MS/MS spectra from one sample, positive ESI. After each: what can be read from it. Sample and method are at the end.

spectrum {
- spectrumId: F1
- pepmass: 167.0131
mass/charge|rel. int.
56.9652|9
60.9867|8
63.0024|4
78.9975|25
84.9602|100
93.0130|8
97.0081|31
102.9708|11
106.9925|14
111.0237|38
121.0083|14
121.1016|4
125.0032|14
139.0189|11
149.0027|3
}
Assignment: Reads as calcium adduct ion (CaC5H7N2O2+). (p = 0.70). Retention 13.8 min. Energy setting: 35.

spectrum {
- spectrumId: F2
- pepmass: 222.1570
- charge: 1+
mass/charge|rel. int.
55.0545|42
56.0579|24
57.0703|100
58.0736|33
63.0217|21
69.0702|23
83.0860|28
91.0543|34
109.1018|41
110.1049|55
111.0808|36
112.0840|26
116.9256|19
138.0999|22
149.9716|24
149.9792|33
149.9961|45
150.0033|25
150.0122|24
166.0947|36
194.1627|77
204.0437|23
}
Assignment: The ion is C14H21O2+. The selected precursor is its M+1 isotope peak. Retention 13.9 min. Energy setting: 35.

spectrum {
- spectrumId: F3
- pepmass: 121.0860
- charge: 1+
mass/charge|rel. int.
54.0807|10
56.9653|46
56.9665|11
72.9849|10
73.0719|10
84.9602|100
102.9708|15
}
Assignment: Tentative composition C5H13O3+. A better scan would help confirm this. Some main peaks are unassigned, so the spectrum may be mixed. The spectrum may be mixed. Retention 13.8 min. Energy setting: 35.

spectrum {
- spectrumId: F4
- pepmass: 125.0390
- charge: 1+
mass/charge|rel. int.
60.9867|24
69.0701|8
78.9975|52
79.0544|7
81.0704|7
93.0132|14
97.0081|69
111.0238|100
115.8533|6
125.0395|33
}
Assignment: Reads as aluminium adduct ion (AlC2H10O4+). (p = 0.86). Retention 13.7 min. Energy setting: 35.

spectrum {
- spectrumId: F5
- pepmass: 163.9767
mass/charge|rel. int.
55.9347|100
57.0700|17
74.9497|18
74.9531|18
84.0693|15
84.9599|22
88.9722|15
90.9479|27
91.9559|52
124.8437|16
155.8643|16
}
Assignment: Reads as inorganic or metal-containing ion. (p = 0.80). Retention 13.9 min. Energy setting: 35.

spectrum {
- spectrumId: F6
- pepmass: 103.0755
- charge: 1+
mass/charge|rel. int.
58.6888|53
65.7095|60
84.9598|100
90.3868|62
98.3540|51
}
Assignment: Tentative composition C5H11O2+. A better scan would help confirm this. Some main peaks are unassigned, so the spectrum may be mixed. Retention 13.7 min. Energy setting: 35.

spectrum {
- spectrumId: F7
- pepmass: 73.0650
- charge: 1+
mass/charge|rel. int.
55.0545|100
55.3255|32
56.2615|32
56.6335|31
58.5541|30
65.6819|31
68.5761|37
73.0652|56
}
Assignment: The ion is C4H9O+. A better scan would help confirm this. Some main peaks are unassigned, so the spectrum may be mixed. Retention 13.7 min. Energy setting: 35.

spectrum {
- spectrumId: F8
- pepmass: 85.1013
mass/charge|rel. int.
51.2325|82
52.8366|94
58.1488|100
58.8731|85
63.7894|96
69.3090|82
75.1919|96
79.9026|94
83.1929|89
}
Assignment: Tentative composition C6H13+. A better scan would help confirm this. Some main peaks are unassigned, so the spectrum may be mixed. The spectrum may be mixed. Retention 13.8 min. Energy setting: 35.

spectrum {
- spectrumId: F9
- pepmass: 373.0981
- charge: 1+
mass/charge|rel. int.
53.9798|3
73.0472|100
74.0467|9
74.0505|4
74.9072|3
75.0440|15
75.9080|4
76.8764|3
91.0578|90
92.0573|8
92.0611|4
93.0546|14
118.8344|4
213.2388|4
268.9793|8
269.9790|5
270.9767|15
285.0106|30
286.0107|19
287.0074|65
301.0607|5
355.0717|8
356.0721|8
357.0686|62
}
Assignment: Reads as siloxane background ion. (p = 0.95). Retention 13.9 min. Energy setting: 35.

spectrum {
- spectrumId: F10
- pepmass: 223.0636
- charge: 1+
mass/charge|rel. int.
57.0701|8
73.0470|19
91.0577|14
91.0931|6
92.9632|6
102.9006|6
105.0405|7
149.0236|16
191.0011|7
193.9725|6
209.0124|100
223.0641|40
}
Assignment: Reads as metal adduct ion. (p = 0.55). Retention 13.9 min. Energy setting: 35.

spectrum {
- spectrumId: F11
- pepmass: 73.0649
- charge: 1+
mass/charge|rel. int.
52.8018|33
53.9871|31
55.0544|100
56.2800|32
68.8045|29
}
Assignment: The ion is C4H9O+. A better scan would help confirm this. Some main peaks are unassigned, so the spectrum may be mixed. Retention 13.8 min. Energy setting: 35.

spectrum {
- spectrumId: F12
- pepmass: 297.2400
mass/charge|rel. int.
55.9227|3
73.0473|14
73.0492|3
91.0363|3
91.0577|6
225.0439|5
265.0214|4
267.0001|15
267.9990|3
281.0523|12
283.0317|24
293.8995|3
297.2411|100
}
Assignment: The ion is C16H34NaO3+. Another ion of the same compound would help confirm this. Retention 13.8 min. Energy setting: 35.

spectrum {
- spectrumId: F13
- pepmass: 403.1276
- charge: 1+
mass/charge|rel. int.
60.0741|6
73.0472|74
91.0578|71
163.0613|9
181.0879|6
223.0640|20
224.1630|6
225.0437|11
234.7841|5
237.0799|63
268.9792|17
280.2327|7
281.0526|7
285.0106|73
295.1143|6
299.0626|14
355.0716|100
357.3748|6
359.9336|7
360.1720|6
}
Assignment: Reads as siloxane background ion. (p = 0.95). Retention 13.8 min. Energy setting: 35.

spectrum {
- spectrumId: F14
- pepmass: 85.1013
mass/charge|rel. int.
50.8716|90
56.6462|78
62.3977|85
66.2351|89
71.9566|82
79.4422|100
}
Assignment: Tentative composition C6H13+. A better scan would help confirm this. Some main peaks are unassigned, so the spectrum may be mixed. The spectrum may be mixed. Retention 13.8 min. Energy setting: 35.

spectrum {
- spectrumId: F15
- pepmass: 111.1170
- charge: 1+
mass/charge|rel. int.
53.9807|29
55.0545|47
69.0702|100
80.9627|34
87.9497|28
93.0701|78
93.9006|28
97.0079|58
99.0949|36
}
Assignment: The ion is C8H15+. A better scan would help confirm this. The spectrum may be mixed. Retention 13.8 min. Energy setting: 35.

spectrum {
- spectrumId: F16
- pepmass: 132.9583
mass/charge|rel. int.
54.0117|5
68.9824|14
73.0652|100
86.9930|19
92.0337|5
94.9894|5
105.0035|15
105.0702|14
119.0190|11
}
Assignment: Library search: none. No confident formula. The spectrum may be mixed. Retention 13.9 min. Energy setting: 35.

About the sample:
Organism or sample type: Vibrio cholerae
Acquired on: Thermo Fusion Orbitrap
Method: rp pos
Strain: N16961 background
Material: bacterial cells
Sample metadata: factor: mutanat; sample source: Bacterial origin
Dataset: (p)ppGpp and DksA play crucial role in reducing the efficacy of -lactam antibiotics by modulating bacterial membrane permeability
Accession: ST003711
